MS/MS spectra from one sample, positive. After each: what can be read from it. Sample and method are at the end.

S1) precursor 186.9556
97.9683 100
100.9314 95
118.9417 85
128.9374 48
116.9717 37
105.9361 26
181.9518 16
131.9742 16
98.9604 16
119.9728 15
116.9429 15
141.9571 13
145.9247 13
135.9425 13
Likely inorganic or metal-containing ion. A better scan would help confirm this. Confidence 0.78. Retention 995 s.

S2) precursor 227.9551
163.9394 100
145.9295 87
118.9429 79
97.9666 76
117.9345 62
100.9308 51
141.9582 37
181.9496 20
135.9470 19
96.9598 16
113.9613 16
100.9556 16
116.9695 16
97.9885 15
Likely inorganic or metal-containing ion. Confidence 0.65. Retention 1017 s.

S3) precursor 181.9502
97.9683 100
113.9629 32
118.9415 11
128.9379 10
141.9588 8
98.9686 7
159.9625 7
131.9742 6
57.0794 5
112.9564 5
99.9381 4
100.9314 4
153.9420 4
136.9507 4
Likely inorganic or metal-containing ion. Confidence 0.80. Retention 1021 s.

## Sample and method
Source: Homo sapiens
Mass spectrometer: maXis
Sample: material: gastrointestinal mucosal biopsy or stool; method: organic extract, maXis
Data set: Human dataset
Keywords: Human, Gastrointestinal tract
Accession: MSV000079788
